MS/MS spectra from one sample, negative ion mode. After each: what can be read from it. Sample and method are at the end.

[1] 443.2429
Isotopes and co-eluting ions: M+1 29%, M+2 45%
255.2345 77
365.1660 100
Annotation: Best ion formula, uncertain: C20H40ClO8-. This ion alone may not settle the call. Much of the strong signal is not assigned to this ion. Observed at 8.9 min.

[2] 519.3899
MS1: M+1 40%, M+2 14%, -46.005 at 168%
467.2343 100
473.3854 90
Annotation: Best ion formula, uncertain: C28H55O8-. Much of the strong signal is not assigned to this ion. Observed at 8.9 min.

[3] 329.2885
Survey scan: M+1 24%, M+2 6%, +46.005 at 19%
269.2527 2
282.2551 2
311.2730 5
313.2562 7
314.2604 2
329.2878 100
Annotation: Best ion formula, uncertain: C20H41OS-. This scan alone may not settle the call. Observed at 8.9 min.

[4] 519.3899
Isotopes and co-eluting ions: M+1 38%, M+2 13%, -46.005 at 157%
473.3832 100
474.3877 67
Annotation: Best ion formula, uncertain: C28H55O8-. Observed at 9.0 min.
Fragment ions: 473.3832 = C27H53O6- (loss of CH2O2)

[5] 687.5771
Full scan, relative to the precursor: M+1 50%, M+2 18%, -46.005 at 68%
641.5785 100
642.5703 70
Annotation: Likely inorganic or metal-containing ion. Observed at 9.0 min.

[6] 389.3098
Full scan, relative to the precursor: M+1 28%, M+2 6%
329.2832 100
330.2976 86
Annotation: Best ion formula, uncertain: C22H45O3S-. This ion alone may not settle the call. Much of the strong signal is not assigned to this ion. Observed at 9.0 min.

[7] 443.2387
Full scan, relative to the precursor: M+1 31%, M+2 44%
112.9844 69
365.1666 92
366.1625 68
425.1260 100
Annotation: Best ion formula, uncertain: C24H40ClO3S-. This ion alone may not settle the call. Much of the strong signal is not assigned to this ion. Observed at 9.0 min.

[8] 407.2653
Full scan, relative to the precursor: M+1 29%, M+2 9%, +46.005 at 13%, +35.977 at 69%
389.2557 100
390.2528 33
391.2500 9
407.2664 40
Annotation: Best ion formula, uncertain: C20H39O8-. This scan alone may not settle the call. Observed at 9.0 min.
Fragment ions: 407.2664 = precursor | 389.2557 = C20H37O7- (loss of H2O)

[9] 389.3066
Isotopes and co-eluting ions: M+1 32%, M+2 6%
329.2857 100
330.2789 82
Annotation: Ion formula C25H41O3-; adduct and structure open. This scan alone may not settle the call. Observed at 9.0 min.
Fragment ions: 329.2857 = C23H37O- (loss of C2H4O2)
Chance of each structure for C23H38O [M+CH3COO]-: 16% 3-heptadec-7-enylphenol, CCCCCCCCCC=CCCCCCCc1cccc(O)c1 | 84% other

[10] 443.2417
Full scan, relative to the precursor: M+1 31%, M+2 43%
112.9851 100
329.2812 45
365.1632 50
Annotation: Best ion formula, uncertain: C20H40ClO8-. This ion alone may not settle the call. Much of the strong signal is not assigned to this ion. Observed at 9.0 min.

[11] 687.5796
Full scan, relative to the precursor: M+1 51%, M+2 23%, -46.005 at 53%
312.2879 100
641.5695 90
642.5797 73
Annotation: Best ion formula, uncertain: C40H79O8-. This scan alone may not settle the call. Observed at 9.1 min.

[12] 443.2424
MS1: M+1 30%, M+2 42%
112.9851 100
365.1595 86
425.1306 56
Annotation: Ion formula C26H35O6-; adduct and structure open. This scan alone may not settle the call. Much of the strong signal is not assigned to this ion. Observed at 9.1 min.

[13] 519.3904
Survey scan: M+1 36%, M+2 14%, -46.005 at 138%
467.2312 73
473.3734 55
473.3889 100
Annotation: Best ion formula, uncertain: C28H55O8-. This scan alone may not settle the call. Much of the strong signal is not assigned to this ion. Observed at 9.1 min.

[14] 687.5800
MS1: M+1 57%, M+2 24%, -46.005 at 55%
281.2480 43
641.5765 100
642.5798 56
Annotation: Likely inorganic or metal-containing ion. Observed at 9.1 min.

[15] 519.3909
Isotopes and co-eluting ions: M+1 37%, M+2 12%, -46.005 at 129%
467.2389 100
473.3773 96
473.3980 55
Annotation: Best ion formula, uncertain: C28H55O8-. Much of the strong signal is not assigned to this ion. Observed at 9.1 min.

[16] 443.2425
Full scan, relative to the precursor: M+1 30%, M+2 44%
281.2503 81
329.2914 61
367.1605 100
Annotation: Ion formula C26H35O6-; adduct and structure open. This scan alone may not settle the call. Much of the strong signal is not assigned to this ion. Observed at 9.1 min.

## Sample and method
MS platform: Bruker timsTOF
Run type: blank
Data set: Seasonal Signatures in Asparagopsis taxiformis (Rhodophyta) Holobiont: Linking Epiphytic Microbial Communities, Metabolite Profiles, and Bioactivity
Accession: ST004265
